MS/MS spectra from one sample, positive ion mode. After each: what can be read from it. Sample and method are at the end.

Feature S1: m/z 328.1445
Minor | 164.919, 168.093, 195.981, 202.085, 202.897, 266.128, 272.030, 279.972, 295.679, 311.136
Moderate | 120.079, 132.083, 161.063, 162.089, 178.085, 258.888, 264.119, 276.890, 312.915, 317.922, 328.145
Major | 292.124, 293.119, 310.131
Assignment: Losses from the precursor: H2O to 310.131, 2 H2O to 292.124. Elutes at 0.7 min.

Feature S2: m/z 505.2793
Minor | 156.989, 217.037, 249.874, 340.825, 372.251, 384.974, 389.222, 391.121, 393.005, 402.751, 403.839, 407.698, 410.975, 411.220, 416.916, 424.996, 445.061, 460.897, 469.126, 477.009, 477.096, 487.247, 489.286, 502.302
Moderate | 213.820, 330.253
Major | 329.249 [C22H33O2+ loss of C4H9NaO6], 505.279 [precursor]
Assignment: Ion C26H42NaO8+, likely [M+Na]+ of C26H42O8; structure open. This scan alone may not settle the call. Confidence 0.89. Elutes at 3.8 min.

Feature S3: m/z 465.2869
Moderate | 81.068, 95.084 [C7H11+], 105.071 [C8H9+], 109.100 [C8H13+], 113.027, 123.123, 141.016 [C6H5O4+], 150.146, 159.031, 161.130 [C12H17+], 163.149 [C12H19+], 165.088, 178.162, 189.162 [C14H21+], 191.108 [C12H15O2+], 218.121, 263.094, 272.240, 285.182 [C19H25O2+ loss of C7H16O5], 288.207, 288.793, 289.252 [C20H33O+ loss of C6H8O6], 399.137, 452.799, 463.234
Major | 205.122 [C13H17O2+], 271.241 [C20H31+ loss of C6H10O7], 287.200 [C19H27O2+ loss of C7H14O5]
Assignment: Best ion formula, uncertain: C26H41O7+. This scan alone may not settle the call. Confidence 0.65. Elutes at 3.8 min.

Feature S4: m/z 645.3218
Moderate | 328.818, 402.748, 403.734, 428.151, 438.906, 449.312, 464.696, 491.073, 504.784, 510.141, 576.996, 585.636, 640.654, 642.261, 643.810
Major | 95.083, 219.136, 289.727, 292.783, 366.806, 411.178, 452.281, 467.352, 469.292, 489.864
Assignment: Best ion formula, uncertain: C33H50NaO11+. This scan alone may not settle the call. Elutes at 3.9 min.

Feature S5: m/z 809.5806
Minor | 185.077
Major | 184.073 [C5H15NO4P+]
Assignment: Best ion formula, uncertain: C45H82N2O8P+. This scan alone may not settle the call. Confidence 0.69. Elutes at 5.0 min.

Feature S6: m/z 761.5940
Minor | 758.569, 759.586
Moderate | 761.587 [precursor]
Major | 184.072 [C5H15NO4P+]
Assignment: A weak lead: SM 40:5;O2, C45H83N2O6P, [M+H-H2O]+. Confidence 0.58. Elutes at 5.1 min.

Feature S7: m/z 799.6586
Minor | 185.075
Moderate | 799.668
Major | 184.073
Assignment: Ion C46H92N2O6P+, likely [M+H]+ of C46H91N2O6P; structure open. This scan alone may not settle the call. Confidence 0.84. Elutes at 5.2 min.

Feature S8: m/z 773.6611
Minor | 124.999, 162.907, 242.838, 313.170, 353.267, 414.181, 425.205, 442.009, 464.714, 478.461 [C31H60NO2+], 559.427 [C30H60N2O5P+], 607.049, 608.451, 632.627, 678.950, 714.910
Moderate | 185.077, 186.073
Major | 184.073, 773.652 [precursor]
Assignment: A weak lead: SM 39:1;O2, C44H89N2O6P, [M+H]+. This scan alone may not settle the call. Confidence 0.58. Elutes at 5.2 min.

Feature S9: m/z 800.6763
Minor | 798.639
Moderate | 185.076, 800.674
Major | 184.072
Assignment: A weak lead: SM 41:2;O2, C46H91N2O6P, [M+H]+. The selected precursor is its M+1 isotope peak. Confidence 0.61. Elutes at 5.3 min.

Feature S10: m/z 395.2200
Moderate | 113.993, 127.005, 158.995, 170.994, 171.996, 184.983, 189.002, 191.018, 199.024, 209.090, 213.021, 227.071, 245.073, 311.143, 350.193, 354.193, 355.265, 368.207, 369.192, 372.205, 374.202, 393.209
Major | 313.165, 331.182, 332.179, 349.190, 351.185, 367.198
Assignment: Probably not a sample metabolite as such: iron adduct ion, FeC17H38N3O2Na+. Confidence 0.70. Elutes at 5.4 min.

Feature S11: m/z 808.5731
Minor | 749.512 [C41H75NaO8P+ loss of C3H9N], 750.513
Moderate | 808.579 [precursor]
Major | 184.073
Assignment: Best ion formula, uncertain: C44H84NNaO8P+. This scan alone may not settle the call. Confidence 0.60. Elutes at 5.8 min.

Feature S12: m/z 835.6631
Minor | 278.212 [C17H28NO2+], 319.273, 392.946, 605.298, 655.010, 720.494
Moderate | 146.978, 165.129, 361.298, 449.248, 459.674, 480.063, 517.747, 568.321, 576.521, 611.090, 611.476, 652.526, 652.602, 653.602, 686.564, 777.619, 818.950, 832.577, 833.550
Major | 184.073, 776.588 [C44H84NNaO6P+ loss of C3H9N], 835.663 [precursor]
Assignment: Best ion formula, uncertain: C47H93N2NaO6P+. Confidence 0.58. Elutes at 5.8 min.

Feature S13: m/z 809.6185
Minor | 146.983 [C4H4O4P+], 185.076, 625.509
Major | 184.073
Assignment: Best ion formula, uncertain: C46H86N2O7P+. This ion alone may not settle the call. Confidence 0.65. Elutes at 6.0 min.

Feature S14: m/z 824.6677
Minor | 184.040 [C11H6NO2+], 275.987, 284.815, 328.827, 369.350, 536.307, 605.347, 631.377, 657.955, 683.474
Moderate | 155.066, 189.894, 193.206, 342.775, 386.760, 400.732, 483.852, 541.810, 560.526, 695.443, 761.548, 762.602, 766.553, 820.920, 821.542, 821.657, 822.648
Major | 184.073
Assignment: Best ion formula, uncertain: C47H91N3O6P+. This ion alone may not settle the call. Confidence 0.56. Elutes at 6.1 min.

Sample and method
Organism: Homo sapiens
MS platform: maXis
Title: DrugMetabolism
